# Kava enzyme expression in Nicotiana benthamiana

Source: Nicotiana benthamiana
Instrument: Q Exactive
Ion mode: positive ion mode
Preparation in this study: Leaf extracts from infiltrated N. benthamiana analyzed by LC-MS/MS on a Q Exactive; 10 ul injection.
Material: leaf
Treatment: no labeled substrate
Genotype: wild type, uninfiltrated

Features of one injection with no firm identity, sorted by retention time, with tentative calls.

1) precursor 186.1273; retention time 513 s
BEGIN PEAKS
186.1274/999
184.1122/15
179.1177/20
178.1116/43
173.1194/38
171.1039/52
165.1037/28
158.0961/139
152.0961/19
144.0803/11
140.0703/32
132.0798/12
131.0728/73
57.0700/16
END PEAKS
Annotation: Ion C13H16N+, likely [M+H]+ of C13H15N; structure open.
Fragment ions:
57.0700: C4H9+ loss of C9H7N
131.0728: C9H9N+•
132.0798: C9H10N+ loss of C4H6
144.0803: C10H10N+ loss of C3H6
158.0961: C11H12N+ loss of C2H4
171.1039: C12H13N+•
173.1194: C12H15N+•
186.1274: C13H16N+ precursor

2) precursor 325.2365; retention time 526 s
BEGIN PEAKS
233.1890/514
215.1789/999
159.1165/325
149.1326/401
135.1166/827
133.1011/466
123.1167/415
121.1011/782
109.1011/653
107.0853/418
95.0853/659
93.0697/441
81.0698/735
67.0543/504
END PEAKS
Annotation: Probably MG 16:3, C19H32O4, as [M+H]+.
Fragment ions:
67.0543: C5H7+
81.0698: C6H9+
93.0697: C7H9+
95.0853: C7H11+
107.0853: C8H11+
109.1011: C8H13+
121.1011: C9H13+
123.1167: C9H15+
133.1011: C10H13+ loss of C9H20O4
135.1166: C10H15+ loss of C9H18O4
149.1326: C11H17+ loss of C8H16O4
159.1165: C12H15+ loss of C7H18O4
215.1789: C16H23+ loss of C3H10O4
233.1890: C16H25O+ loss of C3H8O3

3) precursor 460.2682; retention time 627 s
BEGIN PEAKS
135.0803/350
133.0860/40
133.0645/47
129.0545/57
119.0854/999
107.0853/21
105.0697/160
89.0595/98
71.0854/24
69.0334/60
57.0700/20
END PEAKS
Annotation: Ranked ion formulas (unconfirmed): C26H38NO6+ (score 0.81, explains 92%). Assuming C26H38NO6+: main product ions: 135.0803 C9H11O+, 133.0645 C9H9O+, 129.0545 C6H9O3+, 119.0854 C9H11+, 105.0697 C8H9+, 69.0334 C4H5O+. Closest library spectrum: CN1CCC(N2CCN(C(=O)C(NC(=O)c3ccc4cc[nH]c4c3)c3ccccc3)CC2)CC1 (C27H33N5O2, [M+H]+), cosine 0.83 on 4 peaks; too weak to name it.

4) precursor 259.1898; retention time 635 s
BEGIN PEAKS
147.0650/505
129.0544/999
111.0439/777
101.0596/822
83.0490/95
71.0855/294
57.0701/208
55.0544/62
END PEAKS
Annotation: [M+H]+ of C14H26O4; probably Mono(2-ethylhexyl) adipate, CCCCC(CC)COC(=O)CCCCC(=O)O or a near isomer. Likely class: Fatty Acyls.
Fragment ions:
55.0544: C4H7+
57.0701: C4H9+
71.0855: C5H11+ loss of C9H16O4
83.0490: C5H7O+ loss of C9H20O3
101.0596: C5H9O2+ loss of C9H18O2
111.0439: C6H7O2+ loss of C8H20O2
129.0544: C6H9O3+ loss of C8H18O
147.0650: C6H11O4+ loss of C8H16
Possible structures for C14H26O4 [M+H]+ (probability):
Mono(2-ethylhexyl) adipate, CCCCC(CC)COC(=O)CCCCC(=O)O: 0.40
Diisobutyl adipate, CC(C)COC(=O)CCCCC(=O)OCC(C)C: 0.04
not listed: 0.56

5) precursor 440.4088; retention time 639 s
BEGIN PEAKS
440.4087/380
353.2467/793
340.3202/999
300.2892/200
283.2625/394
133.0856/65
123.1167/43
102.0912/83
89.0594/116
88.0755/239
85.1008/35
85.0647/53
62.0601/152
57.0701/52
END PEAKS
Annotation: Ion C27H54NO3+, likely [M+H]+ of C27H53NO3; structure open.
Fragment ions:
57.0701: C4H9+
62.0601: C2H8NO+
85.0647: C5H9O+
88.0755: C4H10NO+
102.0912: C5H12NO+
123.1167: C9H15+
283.2625: C18H35O2+ loss of C9H19NO
300.2892: C18H38NO2+ loss of C9H16O
340.3202: C21H42NO2+ loss of C6H12O
440.4087: C27H54NO3+ precursor
Possible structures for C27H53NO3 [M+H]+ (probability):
CCCCCCCCCCCCCCCC(=O)OCCN1C(C)(C)CC(O)CC1(C)C (in silico): 0.15
not listed: 0.85

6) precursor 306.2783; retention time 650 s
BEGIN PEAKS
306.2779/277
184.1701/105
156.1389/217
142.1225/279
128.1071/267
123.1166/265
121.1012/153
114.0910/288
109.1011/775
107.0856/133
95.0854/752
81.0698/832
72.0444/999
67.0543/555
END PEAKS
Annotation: A weak lead: FA 18:3 amide of dimethylamine, C20H35NO, [M+H]+.
Fragment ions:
67.0543: C5H7+
72.0444: C3H6NO+
81.0698: C6H9+
95.0854: C7H11+
107.0856: C8H11+ loss of C12H25NO
109.1011: C8H13+ loss of C12H23NO
114.0910: C6H12NO+ loss of C14H24
121.1012: C9H13+ loss of C11H23NO
123.1166: C9H15+ loss of C11H21NO
128.1071: C7H14NO+ loss of C13H22
142.1225: C8H16NO+ loss of C12H20
156.1389: C9H18NO+ loss of C11H18
184.1701: C11H22NO+ loss of C9H14
306.2779: C20H36NO+ precursor

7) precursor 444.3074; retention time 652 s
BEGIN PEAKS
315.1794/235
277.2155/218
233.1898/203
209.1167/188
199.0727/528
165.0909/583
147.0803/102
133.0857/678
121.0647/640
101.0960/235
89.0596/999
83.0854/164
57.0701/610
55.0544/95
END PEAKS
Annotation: By mass alone: 165.0909 C10H13O2+, 133.0857 C6H13O3+, 121.0647 C8H9O+, 101.0960 C6H13O+, 89.0596 C4H9O2+, 83.0854 C6H11+, 57.0701 C4H9+, 55.0544 C4H7+. Commonly read as 133.0857 (polyethylene glycol unit), 89.0596 (polyethylene glycol unit), though other structures fit.

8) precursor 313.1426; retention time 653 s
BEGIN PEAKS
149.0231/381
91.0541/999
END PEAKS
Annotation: [M+H]+ of C19H20O4; probably Benzyl butyl phthalate, CCCCOC(=O)c1ccccc1C(=O)OCc1ccccc1 or a near isomer. Likely class: Benzene and substituted derivatives.
Fragment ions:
91.0541: C7H7+
149.0231: C8H5O3+ loss of C11H16O
Possible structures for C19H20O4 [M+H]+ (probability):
Benzyl butyl phthalate, CCCCOC(=O)c1ccccc1C(=O)OCc1ccccc1: 0.81
not listed: 0.19
